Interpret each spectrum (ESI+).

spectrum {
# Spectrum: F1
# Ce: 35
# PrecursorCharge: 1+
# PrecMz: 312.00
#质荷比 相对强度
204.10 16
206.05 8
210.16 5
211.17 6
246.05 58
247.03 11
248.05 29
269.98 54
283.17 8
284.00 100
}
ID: Likely inorganic or metal-containing ion. A better scan would help confirm this. Retention time: 219 s.

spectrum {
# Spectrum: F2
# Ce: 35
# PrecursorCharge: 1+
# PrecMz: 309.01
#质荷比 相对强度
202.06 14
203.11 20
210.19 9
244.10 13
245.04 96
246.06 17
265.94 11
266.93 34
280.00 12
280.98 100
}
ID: Likely siloxane background ion. A better scan would help confirm this. Retention time: 219 s.

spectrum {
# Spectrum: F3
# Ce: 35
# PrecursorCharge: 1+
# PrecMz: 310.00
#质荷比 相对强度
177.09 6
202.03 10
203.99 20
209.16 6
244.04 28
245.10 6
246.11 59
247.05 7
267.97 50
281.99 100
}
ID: Likely inorganic or metal-containing ion. A better scan would help confirm this. Retention time: 220 s.

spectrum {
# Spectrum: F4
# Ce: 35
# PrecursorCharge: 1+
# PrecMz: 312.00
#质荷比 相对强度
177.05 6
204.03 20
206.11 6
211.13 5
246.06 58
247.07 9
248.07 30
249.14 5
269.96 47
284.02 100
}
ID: Likely inorganic or metal-containing ion. A better scan would help confirm this. Retention time: 220 s.

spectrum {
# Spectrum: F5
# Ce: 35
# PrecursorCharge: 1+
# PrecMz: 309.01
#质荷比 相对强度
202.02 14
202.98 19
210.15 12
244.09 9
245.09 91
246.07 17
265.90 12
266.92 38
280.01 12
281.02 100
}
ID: Likely siloxane background ion. A better scan would help confirm this. Retention time: 220 s.

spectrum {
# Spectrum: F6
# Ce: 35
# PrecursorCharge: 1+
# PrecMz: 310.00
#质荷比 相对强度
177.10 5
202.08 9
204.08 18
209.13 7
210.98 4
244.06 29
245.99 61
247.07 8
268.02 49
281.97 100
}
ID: Likely inorganic or metal-containing ion. A better scan would help confirm this. Retention time: 221 s.

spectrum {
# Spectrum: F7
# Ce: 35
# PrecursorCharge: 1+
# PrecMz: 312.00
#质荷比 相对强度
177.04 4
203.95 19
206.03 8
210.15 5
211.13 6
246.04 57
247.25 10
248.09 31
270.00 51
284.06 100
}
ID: Likely inorganic or metal-containing ion. A better scan would help confirm this. Retention time: 221 s.

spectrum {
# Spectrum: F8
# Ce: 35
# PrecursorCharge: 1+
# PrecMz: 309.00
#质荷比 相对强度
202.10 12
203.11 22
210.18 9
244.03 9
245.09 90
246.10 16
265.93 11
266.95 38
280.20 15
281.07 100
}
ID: Likely siloxane background ion. A better scan would help confirm this. Retention time: 222 s.

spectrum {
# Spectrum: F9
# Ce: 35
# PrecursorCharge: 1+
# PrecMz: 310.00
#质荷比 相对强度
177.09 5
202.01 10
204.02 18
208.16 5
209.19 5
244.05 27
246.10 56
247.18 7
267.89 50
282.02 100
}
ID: Likely inorganic or metal-containing ion. A better scan would help confirm this. Retention time: 223 s.

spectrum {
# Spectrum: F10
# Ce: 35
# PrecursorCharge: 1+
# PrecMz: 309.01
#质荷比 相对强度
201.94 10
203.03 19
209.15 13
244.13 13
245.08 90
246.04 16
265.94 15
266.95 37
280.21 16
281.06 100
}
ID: Likely siloxane background ion. A better scan would help confirm this. Retention time: 224 s.

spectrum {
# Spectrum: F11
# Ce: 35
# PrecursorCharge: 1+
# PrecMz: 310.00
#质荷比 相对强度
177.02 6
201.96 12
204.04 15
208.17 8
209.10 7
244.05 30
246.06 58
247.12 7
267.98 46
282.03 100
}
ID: Likely inorganic or metal-containing ion. A better scan would help confirm this. Retention time: 224 s.

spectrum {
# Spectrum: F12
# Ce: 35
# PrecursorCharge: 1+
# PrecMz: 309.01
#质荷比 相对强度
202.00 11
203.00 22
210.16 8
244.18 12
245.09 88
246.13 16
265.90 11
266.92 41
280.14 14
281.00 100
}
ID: Likely siloxane background ion. A better scan would help confirm this. Retention time: 225 s.

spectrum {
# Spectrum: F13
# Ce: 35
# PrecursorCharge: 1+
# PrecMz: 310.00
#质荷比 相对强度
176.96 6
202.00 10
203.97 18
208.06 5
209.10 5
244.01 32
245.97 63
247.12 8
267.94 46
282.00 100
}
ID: Likely inorganic or metal-containing ion. A better scan would help confirm this. Retention time: 226 s.

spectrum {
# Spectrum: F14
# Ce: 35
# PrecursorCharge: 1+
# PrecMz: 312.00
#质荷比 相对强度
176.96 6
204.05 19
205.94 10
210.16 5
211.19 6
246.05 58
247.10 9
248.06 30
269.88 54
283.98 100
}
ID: Likely inorganic or metal-containing ion. A better scan would help confirm this. Retention time: 226 s.

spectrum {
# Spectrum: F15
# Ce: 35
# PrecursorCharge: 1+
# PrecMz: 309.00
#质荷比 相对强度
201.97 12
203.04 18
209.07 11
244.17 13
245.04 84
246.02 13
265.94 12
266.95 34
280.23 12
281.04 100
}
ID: Likely siloxane background ion. A better scan would help confirm this. Retention time: 227 s.

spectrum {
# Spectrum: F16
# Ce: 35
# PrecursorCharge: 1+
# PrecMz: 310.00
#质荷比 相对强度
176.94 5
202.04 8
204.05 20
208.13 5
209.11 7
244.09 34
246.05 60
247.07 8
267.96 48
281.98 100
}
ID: Likely inorganic or metal-containing ion. A better scan would help confirm this. Retention time: 227 s.

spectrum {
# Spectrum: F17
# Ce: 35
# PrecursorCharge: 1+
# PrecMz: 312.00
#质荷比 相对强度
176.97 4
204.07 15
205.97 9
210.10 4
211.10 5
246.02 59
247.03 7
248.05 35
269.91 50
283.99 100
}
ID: Likely inorganic or metal-containing ion. A better scan would help confirm this. Retention time: 228 s.

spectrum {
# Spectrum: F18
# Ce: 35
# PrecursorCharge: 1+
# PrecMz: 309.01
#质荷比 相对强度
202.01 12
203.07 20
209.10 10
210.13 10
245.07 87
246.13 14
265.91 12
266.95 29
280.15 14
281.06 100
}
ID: Likely siloxane background ion. A better scan would help confirm this. Retention time: 228 s.

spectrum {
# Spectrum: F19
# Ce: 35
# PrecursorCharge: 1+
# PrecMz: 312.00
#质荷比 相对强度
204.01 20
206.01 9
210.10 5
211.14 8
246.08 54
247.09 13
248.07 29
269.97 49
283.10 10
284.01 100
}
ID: Likely inorganic or metal-containing ion. A better scan would help confirm this. Retention time: 229 s.

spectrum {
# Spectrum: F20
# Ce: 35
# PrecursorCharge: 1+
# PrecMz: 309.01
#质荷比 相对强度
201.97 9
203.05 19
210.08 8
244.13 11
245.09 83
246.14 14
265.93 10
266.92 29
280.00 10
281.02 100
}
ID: Likely siloxane background ion. A better scan would help confirm this. Retention time: 230 s.

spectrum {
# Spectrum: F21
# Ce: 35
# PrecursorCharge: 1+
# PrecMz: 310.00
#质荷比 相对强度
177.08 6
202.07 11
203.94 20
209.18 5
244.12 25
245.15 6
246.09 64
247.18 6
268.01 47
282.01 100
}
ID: Likely inorganic or metal-containing ion. A better scan would help confirm this. Retention time: 231 s.

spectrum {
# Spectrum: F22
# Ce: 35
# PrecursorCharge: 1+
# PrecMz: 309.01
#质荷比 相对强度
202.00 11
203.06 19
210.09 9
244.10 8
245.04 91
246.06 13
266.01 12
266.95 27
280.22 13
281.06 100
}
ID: Likely siloxane background ion. A better scan would help confirm this. Retention time: 231 s.

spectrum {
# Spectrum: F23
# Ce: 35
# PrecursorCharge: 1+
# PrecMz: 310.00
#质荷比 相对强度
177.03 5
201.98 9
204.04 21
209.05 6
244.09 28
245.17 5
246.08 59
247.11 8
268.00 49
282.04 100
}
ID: Likely inorganic or metal-containing ion. A better scan would help confirm this. Retention time: 232 s.

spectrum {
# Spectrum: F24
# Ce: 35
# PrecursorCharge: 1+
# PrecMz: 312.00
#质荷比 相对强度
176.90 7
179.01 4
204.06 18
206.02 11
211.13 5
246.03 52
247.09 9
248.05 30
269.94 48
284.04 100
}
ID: Likely metal adduct ion. A better scan would help confirm this. Retention time: 232 s.

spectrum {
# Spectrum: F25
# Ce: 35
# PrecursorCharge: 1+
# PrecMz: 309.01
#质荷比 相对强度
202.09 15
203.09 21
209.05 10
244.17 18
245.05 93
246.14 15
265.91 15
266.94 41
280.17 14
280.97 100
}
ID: Likely siloxane background ion. A better scan would help confirm this. Retention time: 233 s.

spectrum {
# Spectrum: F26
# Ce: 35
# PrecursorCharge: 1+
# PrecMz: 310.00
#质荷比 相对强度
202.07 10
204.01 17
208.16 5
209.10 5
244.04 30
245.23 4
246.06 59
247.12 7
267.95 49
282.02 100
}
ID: Likely inorganic or metal-containing ion. A better scan would help confirm this. Retention time: 234 s.

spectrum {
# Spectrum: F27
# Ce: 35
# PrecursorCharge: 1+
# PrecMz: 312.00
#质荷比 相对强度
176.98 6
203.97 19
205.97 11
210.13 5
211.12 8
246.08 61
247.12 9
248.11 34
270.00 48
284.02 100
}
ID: Likely inorganic or metal-containing ion. A better scan would help confirm this. Retention time: 234 s.

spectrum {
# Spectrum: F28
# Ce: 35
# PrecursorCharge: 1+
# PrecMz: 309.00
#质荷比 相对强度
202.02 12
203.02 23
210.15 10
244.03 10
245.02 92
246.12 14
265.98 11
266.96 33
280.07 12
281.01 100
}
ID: Likely siloxane background ion. A better scan would help confirm this. Retention time: 234 s.

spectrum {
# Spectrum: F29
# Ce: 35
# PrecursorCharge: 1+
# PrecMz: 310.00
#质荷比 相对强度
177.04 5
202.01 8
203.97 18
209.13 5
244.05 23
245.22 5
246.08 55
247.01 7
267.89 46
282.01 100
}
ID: Likely inorganic or metal-containing ion. A better scan would help confirm this. Retention time: 235 s.

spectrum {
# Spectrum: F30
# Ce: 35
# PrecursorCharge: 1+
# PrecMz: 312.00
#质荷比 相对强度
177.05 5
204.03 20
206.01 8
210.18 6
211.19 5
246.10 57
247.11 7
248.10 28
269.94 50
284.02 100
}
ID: Likely inorganic or metal-containing ion. A better scan would help confirm this. Retention time: 236 s.

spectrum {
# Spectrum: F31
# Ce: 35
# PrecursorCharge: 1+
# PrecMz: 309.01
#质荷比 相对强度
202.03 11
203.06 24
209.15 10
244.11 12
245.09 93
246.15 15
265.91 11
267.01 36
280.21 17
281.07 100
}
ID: Likely siloxane background ion. A better scan would help confirm this. Retention time: 236 s.

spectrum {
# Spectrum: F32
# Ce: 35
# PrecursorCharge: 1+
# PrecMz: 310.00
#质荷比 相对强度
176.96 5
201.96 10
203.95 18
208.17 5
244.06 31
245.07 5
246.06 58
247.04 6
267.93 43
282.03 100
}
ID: Likely inorganic or metal-containing ion. A better scan would help confirm this. Retention time: 237 s.

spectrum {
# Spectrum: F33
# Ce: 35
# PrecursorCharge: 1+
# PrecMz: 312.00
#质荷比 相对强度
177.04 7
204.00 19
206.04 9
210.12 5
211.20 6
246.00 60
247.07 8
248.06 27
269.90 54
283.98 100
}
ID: Likely inorganic or metal-containing ion. A better scan would help confirm this. Retention time: 237 s.

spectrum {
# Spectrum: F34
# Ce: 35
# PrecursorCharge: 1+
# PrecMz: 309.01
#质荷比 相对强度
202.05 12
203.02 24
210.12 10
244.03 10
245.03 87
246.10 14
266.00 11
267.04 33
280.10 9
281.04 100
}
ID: Likely siloxane background ion. A better scan would help confirm this. Retention time: 237 s.

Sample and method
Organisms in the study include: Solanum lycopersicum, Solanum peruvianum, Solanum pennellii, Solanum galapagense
Mass spectrometer: LTQ-FT (Thermo Fisher Scientific)
Sample metadata: organism: Solanum pennellii; cultivar: LA0716; tissue: fruit
Title: Comparison of fruit metabolites among tomato varieties 2
Accession: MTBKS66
